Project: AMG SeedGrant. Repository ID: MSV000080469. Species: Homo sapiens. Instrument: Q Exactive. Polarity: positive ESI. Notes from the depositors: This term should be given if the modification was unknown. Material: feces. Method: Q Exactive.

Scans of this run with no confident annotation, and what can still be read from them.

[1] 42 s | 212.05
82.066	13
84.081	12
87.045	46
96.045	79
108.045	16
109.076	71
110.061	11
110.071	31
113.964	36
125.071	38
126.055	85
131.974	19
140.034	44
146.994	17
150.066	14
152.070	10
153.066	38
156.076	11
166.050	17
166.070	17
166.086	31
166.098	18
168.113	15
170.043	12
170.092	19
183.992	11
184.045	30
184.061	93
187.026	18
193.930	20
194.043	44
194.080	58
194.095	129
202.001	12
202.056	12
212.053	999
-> Small ions: 153.066 C7H9N2O2+, 126.055 C6H8NO2+, 125.071 C6H9N2O+, 110.071 C5H8N3+, 109.076 C6H9N2+, 108.045 C6H6NO+, 96.045 C5H6NO+, 82.066 C5H8N+. Possible markers: 110.071 (histidine immonium).

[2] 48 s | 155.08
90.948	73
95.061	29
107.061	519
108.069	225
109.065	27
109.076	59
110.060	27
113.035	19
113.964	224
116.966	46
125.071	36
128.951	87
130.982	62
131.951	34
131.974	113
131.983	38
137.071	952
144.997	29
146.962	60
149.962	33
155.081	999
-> Small ions: 137.071 C7H9N2O+, 109.076 C6H9N2+, 107.061 C6H7N2+.

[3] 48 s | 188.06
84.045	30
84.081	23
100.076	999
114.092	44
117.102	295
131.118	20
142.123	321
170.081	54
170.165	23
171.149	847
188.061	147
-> Small ions: 100.076 C5H10NO+.

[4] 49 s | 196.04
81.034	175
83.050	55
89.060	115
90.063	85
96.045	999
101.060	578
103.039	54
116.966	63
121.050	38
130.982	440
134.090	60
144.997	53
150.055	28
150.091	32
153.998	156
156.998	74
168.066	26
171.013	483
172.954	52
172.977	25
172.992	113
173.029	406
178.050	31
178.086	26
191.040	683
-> Small ions: 103.039 C4H7O3+.

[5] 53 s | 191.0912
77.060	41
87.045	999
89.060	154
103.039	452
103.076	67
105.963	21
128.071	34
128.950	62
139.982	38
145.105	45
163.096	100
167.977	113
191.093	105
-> Small ions: 103.076 C5H11O2+, 103.039 C4H7O3+, 89.060 C4H9O2+, 87.045 C4H7O2+. Possible markers: 89.060 (polyethylene glycol unit).

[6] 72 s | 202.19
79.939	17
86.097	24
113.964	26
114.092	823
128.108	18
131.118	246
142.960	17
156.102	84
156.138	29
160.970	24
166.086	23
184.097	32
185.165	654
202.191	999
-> Small ions: 131.118 C6H15N2O+, 114.092 C6H12NO+.

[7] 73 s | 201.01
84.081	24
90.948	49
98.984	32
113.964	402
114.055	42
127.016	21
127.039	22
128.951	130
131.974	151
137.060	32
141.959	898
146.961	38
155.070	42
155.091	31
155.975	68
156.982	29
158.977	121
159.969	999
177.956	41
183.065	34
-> Likely inorganic or metal-containing ion.

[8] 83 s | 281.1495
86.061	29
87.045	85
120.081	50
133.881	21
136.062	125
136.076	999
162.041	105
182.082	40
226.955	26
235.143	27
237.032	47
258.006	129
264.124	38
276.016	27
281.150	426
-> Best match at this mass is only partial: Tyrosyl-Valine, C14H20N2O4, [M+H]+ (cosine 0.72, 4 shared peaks). Small ions: 136.076 C8H10NO+, 136.062 C5H6N5+, 87.045 C4H7O2+. Possible markers: 136.076 (tyrosine immonium).

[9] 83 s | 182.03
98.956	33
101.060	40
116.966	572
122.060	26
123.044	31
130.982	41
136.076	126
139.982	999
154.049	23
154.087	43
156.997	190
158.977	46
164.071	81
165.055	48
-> Likely inorganic or metal-containing ion.

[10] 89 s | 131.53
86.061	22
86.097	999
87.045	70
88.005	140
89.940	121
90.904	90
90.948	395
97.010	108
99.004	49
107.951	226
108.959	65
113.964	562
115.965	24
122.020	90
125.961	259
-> Likely inorganic or metal-containing ion.

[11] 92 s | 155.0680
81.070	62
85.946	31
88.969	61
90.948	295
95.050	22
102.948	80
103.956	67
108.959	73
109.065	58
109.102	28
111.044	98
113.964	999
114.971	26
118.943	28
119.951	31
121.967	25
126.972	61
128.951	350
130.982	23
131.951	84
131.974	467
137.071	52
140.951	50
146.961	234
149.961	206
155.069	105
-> Small ions: 111.044 C6H7O2+.

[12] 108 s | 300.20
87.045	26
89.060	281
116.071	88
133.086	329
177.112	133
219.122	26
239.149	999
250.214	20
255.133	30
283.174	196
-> Small ions: 116.071 C5H10NO2+, 89.060 C4H9O2+. Possible markers: 89.060 (polyethylene glycol unit).

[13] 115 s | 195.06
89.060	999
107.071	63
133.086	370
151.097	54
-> Not annotated.

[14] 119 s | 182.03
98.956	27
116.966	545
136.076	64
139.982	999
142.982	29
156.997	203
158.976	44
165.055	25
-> Likely inorganic or metal-containing ion.

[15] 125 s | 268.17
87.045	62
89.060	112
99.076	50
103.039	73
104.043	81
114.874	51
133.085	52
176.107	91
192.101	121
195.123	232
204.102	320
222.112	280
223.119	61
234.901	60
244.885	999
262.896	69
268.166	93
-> Small ions: 89.060 C4H9O2+.

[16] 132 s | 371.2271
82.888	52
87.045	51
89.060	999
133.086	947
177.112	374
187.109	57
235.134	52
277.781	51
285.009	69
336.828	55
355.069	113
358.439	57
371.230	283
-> Small ions: 89.060 C4H9O2+, 87.045 C4H7O2+. Possible markers: 89.060 (polyethylene glycol unit).
